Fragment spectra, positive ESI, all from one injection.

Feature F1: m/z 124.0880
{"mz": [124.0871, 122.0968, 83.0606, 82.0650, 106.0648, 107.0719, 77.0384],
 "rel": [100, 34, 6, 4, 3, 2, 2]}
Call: Low-mass fragments fit 83.0606 C4H7N2+, 82.0650 C5H8N+, 77.0384 C6H5+. Formula: undetermined. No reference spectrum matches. Eluted at 1265 s.

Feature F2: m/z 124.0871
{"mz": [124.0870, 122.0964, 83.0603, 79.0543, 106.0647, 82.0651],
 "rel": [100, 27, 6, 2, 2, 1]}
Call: Ion formula probably C6H10N3+. Eluted at 1266 s.

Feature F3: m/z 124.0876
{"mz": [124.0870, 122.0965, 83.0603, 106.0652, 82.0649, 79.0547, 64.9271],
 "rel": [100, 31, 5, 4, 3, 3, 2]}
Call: Ion formula probably C6H10N3+. Eluted at 1268 s.

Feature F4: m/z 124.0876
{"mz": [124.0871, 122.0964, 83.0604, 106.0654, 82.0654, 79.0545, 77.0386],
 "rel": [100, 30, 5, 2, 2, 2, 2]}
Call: Ion formula probably C6H10N3+. Eluted at 1270 s.

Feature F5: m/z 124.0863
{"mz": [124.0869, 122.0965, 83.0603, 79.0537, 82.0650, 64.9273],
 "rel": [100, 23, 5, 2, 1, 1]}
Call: Low-mass fragments fit 83.0603 C4H7N2+, 82.0650 C5H8N+. Formula: undetermined. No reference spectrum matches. Eluted at 1271 s.

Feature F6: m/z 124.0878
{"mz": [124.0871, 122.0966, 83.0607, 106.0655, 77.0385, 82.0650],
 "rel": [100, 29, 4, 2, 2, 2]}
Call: Low-mass fragments fit 83.0607 C4H7N2+, 82.0650 C5H8N+, 77.0385 C6H5+. Formula: undetermined. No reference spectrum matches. Eluted at 1273 s.

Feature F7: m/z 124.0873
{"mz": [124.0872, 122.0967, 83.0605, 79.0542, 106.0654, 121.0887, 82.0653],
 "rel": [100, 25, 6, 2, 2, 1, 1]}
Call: Ion formula probably C6H10N3+. Eluted at 1274 s.

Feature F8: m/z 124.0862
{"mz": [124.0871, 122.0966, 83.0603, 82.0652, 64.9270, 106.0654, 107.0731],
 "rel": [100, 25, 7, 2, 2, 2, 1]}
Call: Low-mass fragments fit 83.0603 C4H7N2+, 82.0652 C5H8N+. Formula: undetermined. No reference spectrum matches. Eluted at 1277 s.

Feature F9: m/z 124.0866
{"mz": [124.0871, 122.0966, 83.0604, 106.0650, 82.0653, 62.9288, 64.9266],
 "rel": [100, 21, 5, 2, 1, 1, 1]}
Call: Ion formula probably C6H10N3+. Eluted at 1279 s.

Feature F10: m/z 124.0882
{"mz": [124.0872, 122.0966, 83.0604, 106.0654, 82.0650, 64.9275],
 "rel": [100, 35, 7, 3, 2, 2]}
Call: Ion formula probably C6H10N3+. Eluted at 1283 s.

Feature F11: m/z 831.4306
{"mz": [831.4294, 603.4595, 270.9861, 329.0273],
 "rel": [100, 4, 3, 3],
 "label": ["precursor", "", "", "C14H10NaO8+"]}
Call: Ion formula probably C46H64NaO12+. Estimated probability 0.64. Eluted at 1285 s.

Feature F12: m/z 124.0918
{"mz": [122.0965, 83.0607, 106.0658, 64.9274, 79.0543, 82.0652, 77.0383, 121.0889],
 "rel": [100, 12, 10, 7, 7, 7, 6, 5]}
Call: Formula: undetermined. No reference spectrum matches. Eluted at 1304 s.

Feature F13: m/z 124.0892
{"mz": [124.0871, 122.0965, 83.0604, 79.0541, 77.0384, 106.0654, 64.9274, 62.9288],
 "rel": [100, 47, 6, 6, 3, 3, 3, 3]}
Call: Low-mass fragments fit 79.0541 C6H7+. Formula: undetermined. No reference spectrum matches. Eluted at 1306 s.

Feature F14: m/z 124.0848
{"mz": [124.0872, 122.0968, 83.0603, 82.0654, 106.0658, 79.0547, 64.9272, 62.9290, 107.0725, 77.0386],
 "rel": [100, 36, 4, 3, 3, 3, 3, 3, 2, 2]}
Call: Formula: undetermined. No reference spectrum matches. Eluted at 1309 s.

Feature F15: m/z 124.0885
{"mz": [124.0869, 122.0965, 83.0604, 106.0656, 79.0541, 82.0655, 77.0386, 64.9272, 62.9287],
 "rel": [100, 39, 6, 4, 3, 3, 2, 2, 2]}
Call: Low-mass fragments fit 83.0604 C4H7N2+, 82.0655 C5H8N+, 79.0541 C6H7+, 77.0386 C6H5+. Formula: undetermined. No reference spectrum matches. Eluted at 1311 s.

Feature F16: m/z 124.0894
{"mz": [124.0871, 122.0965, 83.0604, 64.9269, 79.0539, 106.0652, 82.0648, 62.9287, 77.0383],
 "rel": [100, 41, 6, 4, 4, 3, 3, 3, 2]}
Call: Low-mass fragments fit 79.0539 C6H7+. Formula: undetermined. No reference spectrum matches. Eluted at 1312 s.

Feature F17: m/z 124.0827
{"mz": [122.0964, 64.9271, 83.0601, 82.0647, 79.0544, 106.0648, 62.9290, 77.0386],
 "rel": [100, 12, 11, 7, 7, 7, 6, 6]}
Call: Formula: undetermined. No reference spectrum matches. Eluted at 1320 s.

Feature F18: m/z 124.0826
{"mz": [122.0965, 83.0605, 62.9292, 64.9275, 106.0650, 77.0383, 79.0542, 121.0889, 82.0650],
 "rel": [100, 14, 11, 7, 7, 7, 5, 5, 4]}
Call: Formula: undetermined. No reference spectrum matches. Eluted at 1325 s.

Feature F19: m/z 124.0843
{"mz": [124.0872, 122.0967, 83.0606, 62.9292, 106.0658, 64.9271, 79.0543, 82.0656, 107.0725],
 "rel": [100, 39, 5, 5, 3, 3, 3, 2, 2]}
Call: Formula: undetermined. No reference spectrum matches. Eluted at 1328 s.

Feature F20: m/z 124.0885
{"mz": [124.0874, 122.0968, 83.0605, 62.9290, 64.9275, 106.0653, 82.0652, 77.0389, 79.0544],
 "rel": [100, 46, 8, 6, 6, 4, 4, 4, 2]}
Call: Low-mass fragments fit 83.0605 C4H7N2+, 82.0652 C5H8N+, 79.0544 C6H7+, 77.0389 C6H5+. Formula: undetermined. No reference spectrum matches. Eluted at 1336 s.

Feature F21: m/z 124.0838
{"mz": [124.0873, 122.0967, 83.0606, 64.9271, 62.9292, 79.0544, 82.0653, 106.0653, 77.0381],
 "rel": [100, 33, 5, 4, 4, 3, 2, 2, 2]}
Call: Formula: undetermined. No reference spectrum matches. Eluted at 1337 s.

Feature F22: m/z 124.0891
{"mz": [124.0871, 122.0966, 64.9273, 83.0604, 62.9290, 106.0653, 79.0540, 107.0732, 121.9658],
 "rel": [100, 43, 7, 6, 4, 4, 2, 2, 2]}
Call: Low-mass fragments fit 79.0540 C6H7+. Formula: undetermined. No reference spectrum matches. Eluted at 1346 s.

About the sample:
Organism: Pseudo-nitzschia multistriata
Instrument: Bruker Daltonics maXis series
Medium: artificial sea water
Material: cell pellet endo-metabolites
Title: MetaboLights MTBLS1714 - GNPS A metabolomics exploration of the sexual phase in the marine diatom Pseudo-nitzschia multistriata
